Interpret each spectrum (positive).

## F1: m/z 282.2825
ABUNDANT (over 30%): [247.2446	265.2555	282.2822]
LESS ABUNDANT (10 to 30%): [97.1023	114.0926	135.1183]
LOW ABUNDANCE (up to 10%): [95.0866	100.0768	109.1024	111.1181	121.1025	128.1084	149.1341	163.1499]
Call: Tentatively the lipid FA 18:1 amide (C18H35NO, [M+H]+). It comes off at 85.9 min.
Fragment ions: 282.2822 = C18H36NO+ precursor; 265.2555 = C18H33O+ (loss of NH3); 247.2446 = C18H31+ (loss of H2O + NH3); 149.1341 = C11H17+ (loss of C7H19NO); 135.1183 = C10H15+ (loss of C8H21NO); 128.1084 = C7H14NO+ (loss of C11H22); 121.1025 = C9H13+ (loss of C9H23NO); 114.0926 = C6H12NO+ (loss of C12H24); 111.1181 = C8H15+ (loss of C10H21NO); 109.1024 = C8H13+ (loss of C10H23NO); 100.0768 = C5H10NO+ (loss of C13H26); 97.1023 = C7H13+ (loss of C11H23NO); 95.0866 = C7H11+ (loss of C11H25NO)

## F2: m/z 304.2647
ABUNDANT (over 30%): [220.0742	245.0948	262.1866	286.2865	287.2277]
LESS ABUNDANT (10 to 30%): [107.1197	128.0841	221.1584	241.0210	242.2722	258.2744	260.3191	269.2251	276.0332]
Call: Ion formula probably C18H35NNaO+. This ion alone may not settle the call. Much of the strong signal is not assigned to this ion. It comes off at 85.1 min.

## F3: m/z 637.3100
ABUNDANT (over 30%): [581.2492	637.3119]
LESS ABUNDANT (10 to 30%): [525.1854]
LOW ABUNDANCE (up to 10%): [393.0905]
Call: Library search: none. Ranked ion formulas (unconfirmed): C29H49O15+, score 0.47. Neutral losses: C4H8 to 581.2492. It comes off at 84.6 min.

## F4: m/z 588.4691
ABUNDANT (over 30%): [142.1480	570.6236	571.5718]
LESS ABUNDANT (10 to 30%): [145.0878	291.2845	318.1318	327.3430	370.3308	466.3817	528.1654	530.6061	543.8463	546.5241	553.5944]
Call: Ion formula probably C36H62NO5+. This scan alone may not settle the call. Much of the strong signal is not assigned to this ion. It comes off at 82.9 min.

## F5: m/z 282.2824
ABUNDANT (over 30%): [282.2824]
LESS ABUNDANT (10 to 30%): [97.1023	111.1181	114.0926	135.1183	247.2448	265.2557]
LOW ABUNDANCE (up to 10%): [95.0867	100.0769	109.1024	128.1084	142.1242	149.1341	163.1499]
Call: Tentatively the lipid FA 18:1 amide (C18H35NO, [M+H]+). It comes off at 82.7 min.
Fragment ions: 282.2824 = C18H36NO+ precursor; 265.2557 = C18H33O+ (loss of NH3); 247.2448 = C18H31+ (loss of H2O + NH3); 149.1341 = C11H17+ (loss of C7H19NO); 142.1242 = C8H16NO+ (loss of C10H20); 135.1183 = C10H15+ (loss of C8H21NO); 128.1084 = C7H14NO+ (loss of C11H22); 114.0926 = C6H12NO+ (loss of C12H24); 111.1181 = C8H15+ (loss of C10H21NO); 109.1024 = C8H13+ (loss of C10H23NO); 100.0769 = C5H10NO+ (loss of C13H26); 97.1023 = C7H13+ (loss of C11H23NO); 95.0867 = C7H11+ (loss of C11H25NO)

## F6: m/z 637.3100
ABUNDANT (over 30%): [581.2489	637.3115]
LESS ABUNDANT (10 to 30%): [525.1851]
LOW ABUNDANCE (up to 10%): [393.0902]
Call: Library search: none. Ranked ion formulas (unconfirmed): C27H50NaO15+, score 0.35; C33H49O10S+, score 0.11. Neutral losses: C4H8 to 581.2489. It comes off at 83.5 min.

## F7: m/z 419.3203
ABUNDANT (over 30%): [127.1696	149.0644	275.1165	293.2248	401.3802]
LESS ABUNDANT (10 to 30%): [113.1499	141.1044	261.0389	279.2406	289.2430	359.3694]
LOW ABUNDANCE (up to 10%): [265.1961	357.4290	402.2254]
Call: Ion formula probably C26H43O4+. This scan alone may not settle the call. Much of the strong signal is not assigned to this ion. It comes off at 82.4 min.

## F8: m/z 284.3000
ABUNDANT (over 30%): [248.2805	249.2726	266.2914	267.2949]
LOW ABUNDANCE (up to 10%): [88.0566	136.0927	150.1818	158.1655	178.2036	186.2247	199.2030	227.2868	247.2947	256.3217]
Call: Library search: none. No formula scored well. Neutral losses: H2O to 266.2914, 2 H2O to 248.2805. It comes off at 84.2 min.

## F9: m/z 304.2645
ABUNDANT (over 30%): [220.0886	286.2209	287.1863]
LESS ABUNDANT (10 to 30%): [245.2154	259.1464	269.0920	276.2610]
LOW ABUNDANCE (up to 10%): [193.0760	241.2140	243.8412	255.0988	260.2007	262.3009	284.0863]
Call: Ion formula probably C18H35NNaO+. This ion alone may not settle the call. Much of the strong signal is not assigned to this ion. It comes off at 84.1 min.

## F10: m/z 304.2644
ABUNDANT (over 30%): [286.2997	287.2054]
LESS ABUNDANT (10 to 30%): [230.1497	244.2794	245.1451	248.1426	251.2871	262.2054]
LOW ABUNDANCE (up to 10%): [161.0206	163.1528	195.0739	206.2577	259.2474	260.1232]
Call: The ion is C18H35NNaO+. This ion alone may not settle the call. Much of the strong signal is not assigned to this ion. It comes off at 81.9 min.

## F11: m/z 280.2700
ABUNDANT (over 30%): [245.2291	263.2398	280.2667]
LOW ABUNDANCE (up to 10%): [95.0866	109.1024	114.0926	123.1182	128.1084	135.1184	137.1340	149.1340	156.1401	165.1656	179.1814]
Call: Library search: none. No formula scored well. It comes off at 83.8 min.

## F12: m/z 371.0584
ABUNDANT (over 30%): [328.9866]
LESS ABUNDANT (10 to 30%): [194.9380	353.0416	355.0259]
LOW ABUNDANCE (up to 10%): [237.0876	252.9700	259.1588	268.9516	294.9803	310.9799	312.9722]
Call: Likely metal adduct ion. This scan alone may not settle the call. It comes off at 83.5 min.

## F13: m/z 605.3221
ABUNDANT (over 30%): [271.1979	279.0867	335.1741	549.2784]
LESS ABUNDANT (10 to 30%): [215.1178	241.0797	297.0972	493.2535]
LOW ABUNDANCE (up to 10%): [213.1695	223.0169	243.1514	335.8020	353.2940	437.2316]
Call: [M+H]+ of C33H50O6P2, probably Bis (2,4-di-tert-butylphenyl) pentaerythritol diphosphite, CC(C)(C)c1ccc(OP2OCC3(CO2)COP(Oc2ccc(C(C)(C)C)cc2C(C)(C)C)OC3)c(C(C)(C)C)c1. This scan alone may not settle the call. It comes off at 81.7 min.
Chance of each structure for C33H50O6P2 [M+H]+: Bis (2,4-di-tert-butylphenyl) pentaerythritol diphosphite, CC(C)(C)c1ccc(OP2OCC3(CO2)COP(Oc2ccc(C(C)(C)C)cc2C(C)(C)C)OC3)c(C(C)(C)C)c1: 0.73; not listed: 0.27
Fragment ions: 437.2316 = C27H34O3P+ (loss of C6H17O3P)

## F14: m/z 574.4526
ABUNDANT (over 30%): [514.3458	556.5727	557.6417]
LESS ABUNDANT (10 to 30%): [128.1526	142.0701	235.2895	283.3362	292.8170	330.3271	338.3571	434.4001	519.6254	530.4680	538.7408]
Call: Ion formula probably C35H60NO5+. This scan alone may not settle the call. Much of the strong signal is not assigned to this ion. It comes off at 83.2 min.

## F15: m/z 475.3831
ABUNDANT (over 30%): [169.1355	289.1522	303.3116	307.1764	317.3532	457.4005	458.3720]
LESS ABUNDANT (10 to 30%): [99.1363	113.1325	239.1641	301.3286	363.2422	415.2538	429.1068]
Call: Ion formula probably C30H51O4+. Much of the strong signal is not assigned to this ion. It comes off at 84.5 min.

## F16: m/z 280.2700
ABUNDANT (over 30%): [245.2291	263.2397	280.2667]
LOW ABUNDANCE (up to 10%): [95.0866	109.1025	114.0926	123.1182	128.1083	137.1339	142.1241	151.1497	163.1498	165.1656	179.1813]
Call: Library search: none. No formula scored well. It comes off at 81.6 min.

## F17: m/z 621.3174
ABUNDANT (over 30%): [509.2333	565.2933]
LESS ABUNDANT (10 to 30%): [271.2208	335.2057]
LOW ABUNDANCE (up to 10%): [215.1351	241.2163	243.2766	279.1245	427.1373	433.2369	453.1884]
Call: C33H51O7P2+; most likely C33H50O7P2 as [M+H]+. No structure assigned. Likely class: Benzene and substituted derivatives. This scan alone may not settle the call. It comes off at 84.8 min.
Chance of each structure for C33H50O7P2 [M+H]+: CC(C)(C)c1ccc(OP2OCC3(CO2)COP(=O)(Oc2ccc(C(C)(C)C)cc2C(C)(C)C)OC3)c(C(C)(C)C)c1: 0.29; CC(C)(C)c1ccc(OP2(=O)OCC3(CO2)COP(=O)(c2ccc(C(C)(C)C)cc2C(C)(C)C)OC3)c(C(C)(C)C)c1 (in silico): 0.03; not listed: 0.68
Fragment ions: 565.2933 = C30H47O6P2+ (loss of C3H4O); 335.2057 = C23H27O2+

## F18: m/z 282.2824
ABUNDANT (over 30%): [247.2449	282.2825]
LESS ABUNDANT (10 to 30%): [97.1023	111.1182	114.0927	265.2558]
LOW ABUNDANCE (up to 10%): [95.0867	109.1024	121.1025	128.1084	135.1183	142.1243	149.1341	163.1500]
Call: Tentatively the lipid FA 18:1 amide (C18H35NO, [M+H]+). It comes off at 84.8 min.
Fragment ions: 282.2825 = C18H36NO+ precursor; 265.2558 = C18H33O+ (loss of NH3); 247.2449 = C18H31+ (loss of H2O + NH3); 149.1341 = C11H17+ (loss of C7H19NO); 142.1243 = C8H16NO+ (loss of C10H20); 135.1183 = C10H15+ (loss of C8H21NO); 128.1084 = C7H14NO+ (loss of C11H22); 121.1025 = C9H13+ (loss of C9H23NO); 114.0927 = C6H12NO+ (loss of C12H24); 111.1182 = C8H15+ (loss of C10H21NO); 109.1024 = C8H13+ (loss of C10H23NO); 97.1023 = C7H13+ (loss of C11H23NO); 95.0867 = C7H11+ (loss of C11H25NO)

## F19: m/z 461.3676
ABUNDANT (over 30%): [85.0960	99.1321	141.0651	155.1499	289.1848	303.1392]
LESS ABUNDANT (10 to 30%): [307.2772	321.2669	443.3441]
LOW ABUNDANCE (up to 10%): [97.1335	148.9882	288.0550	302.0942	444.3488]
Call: Ion formula probably C29H49O4+. Much of the strong signal is not assigned to this ion. It comes off at 85.6 min.

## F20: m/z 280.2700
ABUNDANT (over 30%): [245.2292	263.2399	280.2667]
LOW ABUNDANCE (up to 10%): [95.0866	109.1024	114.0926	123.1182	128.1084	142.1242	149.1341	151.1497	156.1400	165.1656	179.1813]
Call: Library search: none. No formula scored well. It comes off at 82.7 min.

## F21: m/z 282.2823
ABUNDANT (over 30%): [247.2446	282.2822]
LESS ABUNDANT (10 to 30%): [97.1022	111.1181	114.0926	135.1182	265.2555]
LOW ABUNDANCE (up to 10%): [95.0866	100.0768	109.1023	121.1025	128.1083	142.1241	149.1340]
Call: Tentatively the lipid FA 18:1 amide (C18H35NO, [M+H]+). It comes off at 81.6 min.
Fragment ions: 282.2822 = C18H36NO+ precursor; 265.2555 = C18H33O+ (loss of NH3); 247.2446 = C18H31+ (loss of H2O + NH3); 149.1340 = C11H17+ (loss of C7H19NO); 142.1241 = C8H16NO+ (loss of C10H20); 135.1182 = C10H15+ (loss of C8H21NO); 128.1083 = C7H14NO+ (loss of C11H22); 121.1025 = C9H13+ (loss of C9H23NO); 114.0926 = C6H12NO+ (loss of C12H24); 111.1181 = C8H15+ (loss of C10H21NO); 109.1023 = C8H13+ (loss of C10H23NO); 100.0768 = C5H10NO+ (loss of C13H26); 97.1022 = C7H13+ (loss of C11H23NO); 95.0866 = C7H11+ (loss of C11H25NO)

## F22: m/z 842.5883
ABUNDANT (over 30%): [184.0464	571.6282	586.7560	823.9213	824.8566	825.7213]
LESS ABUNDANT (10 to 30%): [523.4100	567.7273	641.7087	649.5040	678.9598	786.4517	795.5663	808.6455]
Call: Ion formula probably C50H76N5O6+. This ion alone may not settle the call. It comes off at 83.2 min.

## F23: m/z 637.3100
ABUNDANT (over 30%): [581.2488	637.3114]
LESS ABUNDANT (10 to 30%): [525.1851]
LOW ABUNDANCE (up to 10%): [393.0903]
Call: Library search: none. Ranked ion formulas (unconfirmed): C29H49O15+, score 0.45. Neutral losses: C4H8 to 581.2488. It comes off at 81.4 min.

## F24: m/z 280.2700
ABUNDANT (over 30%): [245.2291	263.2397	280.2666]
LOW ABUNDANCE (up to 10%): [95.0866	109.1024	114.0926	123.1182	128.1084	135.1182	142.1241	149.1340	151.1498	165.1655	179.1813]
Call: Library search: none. No formula scored well. It comes off at 84.8 min.

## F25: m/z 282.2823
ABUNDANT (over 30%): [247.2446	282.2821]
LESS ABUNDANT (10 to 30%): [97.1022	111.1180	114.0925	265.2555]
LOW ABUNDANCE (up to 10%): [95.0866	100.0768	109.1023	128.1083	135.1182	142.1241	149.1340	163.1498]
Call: Tentatively the lipid FA 18:1 amide (C18H35NO, [M+H]+). It comes off at 83.7 min.
Fragment ions: 282.2821 = C18H36NO+ precursor; 265.2555 = C18H33O+ (loss of NH3); 247.2446 = C18H31+ (loss of H2O + NH3); 149.1340 = C11H17+ (loss of C7H19NO); 142.1241 = C8H16NO+ (loss of C10H20); 135.1182 = C10H15+ (loss of C8H21NO); 128.1083 = C7H14NO+ (loss of C11H22); 114.0925 = C6H12NO+ (loss of C12H24); 111.1180 = C8H15+ (loss of C10H21NO); 109.1023 = C8H13+ (loss of C10H23NO); 100.0768 = C5H10NO+ (loss of C13H26); 97.1022 = C7H13+ (loss of C11H23NO); 95.0866 = C7H11+ (loss of C11H25NO)

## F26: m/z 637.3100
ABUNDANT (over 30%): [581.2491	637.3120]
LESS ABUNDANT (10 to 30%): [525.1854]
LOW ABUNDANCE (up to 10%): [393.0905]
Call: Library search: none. Ranked ion formulas (unconfirmed): C29H49O15+, score 0.47. Neutral losses: C4H8 to 581.2491. It comes off at 85.6 min.

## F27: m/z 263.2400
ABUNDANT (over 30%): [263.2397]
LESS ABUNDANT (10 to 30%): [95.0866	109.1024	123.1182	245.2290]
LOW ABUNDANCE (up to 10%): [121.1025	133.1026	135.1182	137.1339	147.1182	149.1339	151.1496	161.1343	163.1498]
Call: The ion is C18H31O+. It comes off at 84.2 min.
Fragment ions: 263.2397 = C18H31O+ precursor; 245.2290 = C18H29+ (loss of H2O); 163.1498 = C12H19+ (loss of C6H12O); 161.1343 = C12H17+ (loss of C6H14O); 151.1496 = C11H19+ (loss of C7H12O); 149.1339 = C11H17+ (loss of C7H14O); 147.1182 = C11H15+ (loss of C7H16O); 137.1339 = C10H17+ (loss of C8H14O); 135.1182 = C10H15+ (loss of C8H16O); 133.1026 = C10H13+ (loss of C8H18O); 123.1182 = C9H15+ (loss of C9H16O); 121.1025 = C9H13+ (loss of C9H18O); 109.1024 = C8H13+ (loss of C10H18O); 95.0866 = C7H11+ (loss of C11H20O)

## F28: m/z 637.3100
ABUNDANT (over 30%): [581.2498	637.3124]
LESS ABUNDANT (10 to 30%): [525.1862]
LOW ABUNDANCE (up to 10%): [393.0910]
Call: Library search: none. Ranked ion formulas (unconfirmed): C29H49O15+, score 0.45. Neutral losses: C4H8 to 581.2498. It comes off at 82.4 min.

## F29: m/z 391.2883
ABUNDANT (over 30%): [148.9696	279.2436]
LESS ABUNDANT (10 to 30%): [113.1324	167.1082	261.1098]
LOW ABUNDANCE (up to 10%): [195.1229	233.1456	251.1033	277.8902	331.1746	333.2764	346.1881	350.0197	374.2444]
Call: Ion formula probably C24H39O4+. Much of the strong signal is not assigned to this ion. It comes off at 81.4 min.

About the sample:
Organism: Mus musculus
Mass spectrometer: LTQ Orbitrap Velos
Preparation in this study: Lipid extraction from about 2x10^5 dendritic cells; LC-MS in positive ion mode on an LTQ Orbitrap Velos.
Treatment: mock inoculum
Material: dendritic cells
Time: 4 h
Method: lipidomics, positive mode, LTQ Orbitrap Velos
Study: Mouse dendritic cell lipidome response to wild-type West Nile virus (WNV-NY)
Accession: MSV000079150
